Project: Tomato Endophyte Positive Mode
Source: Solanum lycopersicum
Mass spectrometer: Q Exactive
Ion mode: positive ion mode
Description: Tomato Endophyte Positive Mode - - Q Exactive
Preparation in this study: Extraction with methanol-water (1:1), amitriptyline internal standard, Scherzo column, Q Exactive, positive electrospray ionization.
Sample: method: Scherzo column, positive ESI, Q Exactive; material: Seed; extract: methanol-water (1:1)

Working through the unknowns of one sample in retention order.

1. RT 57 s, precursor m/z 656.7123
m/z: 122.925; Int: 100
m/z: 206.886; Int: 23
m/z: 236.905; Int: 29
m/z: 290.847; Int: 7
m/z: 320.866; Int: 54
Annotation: Likely inorganic or metal-containing ion.

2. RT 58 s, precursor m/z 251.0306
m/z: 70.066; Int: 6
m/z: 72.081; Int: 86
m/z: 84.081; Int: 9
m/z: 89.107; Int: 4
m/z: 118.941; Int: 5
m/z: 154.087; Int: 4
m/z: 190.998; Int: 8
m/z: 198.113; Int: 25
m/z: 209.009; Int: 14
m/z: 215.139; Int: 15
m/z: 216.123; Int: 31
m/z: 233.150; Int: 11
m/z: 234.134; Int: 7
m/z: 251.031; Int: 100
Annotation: No formula scored well. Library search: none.

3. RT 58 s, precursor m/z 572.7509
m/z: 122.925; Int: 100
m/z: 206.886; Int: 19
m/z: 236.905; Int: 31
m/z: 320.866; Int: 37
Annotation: Likely inorganic or metal-containing ion.

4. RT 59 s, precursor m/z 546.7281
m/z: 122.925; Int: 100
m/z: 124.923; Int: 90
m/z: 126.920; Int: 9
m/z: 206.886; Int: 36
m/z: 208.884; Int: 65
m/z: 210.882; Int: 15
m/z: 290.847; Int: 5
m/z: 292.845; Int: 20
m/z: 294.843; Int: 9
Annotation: Likely inorganic or metal-containing ion.

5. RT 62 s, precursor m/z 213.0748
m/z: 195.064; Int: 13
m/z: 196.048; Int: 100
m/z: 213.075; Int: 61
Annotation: Ion C9H10N4NaO+, likely [M+Na]+ of C9H10N4O; structure open. This scan alone may not settle the call.
Peak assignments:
- 195.064 = C9H8N4Na+ (loss of H2O)
- 196.048 = C9H7N3NaO+ (loss of NH3)
- 213.075 = C9H10N4NaO+ (precursor)

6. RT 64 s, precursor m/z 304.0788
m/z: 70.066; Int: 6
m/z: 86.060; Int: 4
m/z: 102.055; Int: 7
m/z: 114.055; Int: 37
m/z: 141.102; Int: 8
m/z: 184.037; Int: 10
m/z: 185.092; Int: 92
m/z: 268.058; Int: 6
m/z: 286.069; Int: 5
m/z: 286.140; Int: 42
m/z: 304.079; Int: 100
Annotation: By mass alone: 141.102 C7H13N2O+, 114.055 C5H8NO2+, 102.055 C4H8NO2+, 70.066 C4H8N+. No formula scored well. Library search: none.

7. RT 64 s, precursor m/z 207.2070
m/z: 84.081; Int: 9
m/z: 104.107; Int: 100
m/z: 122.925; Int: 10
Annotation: Ion formula probably C10H27N2O2+.
Peak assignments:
- 84.081 = C5H10N+ (loss of C5H17NO2)
- 104.107 = C5H14NO+ (loss of C5H13NO)

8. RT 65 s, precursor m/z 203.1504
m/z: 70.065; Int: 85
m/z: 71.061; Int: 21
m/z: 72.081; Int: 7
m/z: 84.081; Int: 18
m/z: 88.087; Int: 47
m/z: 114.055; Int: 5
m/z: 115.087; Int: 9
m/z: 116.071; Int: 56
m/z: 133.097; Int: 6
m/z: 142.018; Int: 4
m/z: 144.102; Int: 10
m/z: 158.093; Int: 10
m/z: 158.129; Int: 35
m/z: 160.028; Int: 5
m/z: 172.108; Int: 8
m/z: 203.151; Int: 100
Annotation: [M+H]+ of C8H18N4O2; best candidate, uncertain: Symmetric dimethylarginine, CN=C(NC)NCCCC(N)C(=O)O. Class: Carboxylic acids and derivatives.
Possible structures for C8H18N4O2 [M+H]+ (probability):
- Symmetric dimethylarginine, CN=C(NC)NCCCC(N)C(=O)O, p=0.52
- N,N-dimethylarginine, [H]N=C(NCCCC(N)C(=O)O)N(C)C, p=0.12
- none of these, p=0.36
Peak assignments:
- 70.065 = C4H8N+ (loss of C4H11N3O2)
- 71.061 = C3H7N2+ (loss of C5H12N2O2)
- 72.081 = C4H10N+ (loss of C4H9N3O2)
- 84.081 = C5H10N+ (loss of C3H9N3O2)
- 88.087 = C3H10N3+ (loss of C5H9NO2)
- 114.055 = C5H8NO2+ (loss of C3H11N3)
- 115.087 = C5H11N2O+ (loss of C3H8N2O)
- 116.071 = C5H10NO2+ (loss of C3H9N3)
- 133.097 = C5H13N2O2+ (loss of C3H6N2)
- 144.102 = C7H14NO2+ (loss of CH5N3)
- 158.093 = C6H12N3O2+ (loss of C2H7N)
- 158.129 = C7H16N3O+ (loss of CH3NO)
- 172.108 = C7H14N3O2+ (loss of CH5N)
- 203.151 = C8H19N4O2+ (precursor)
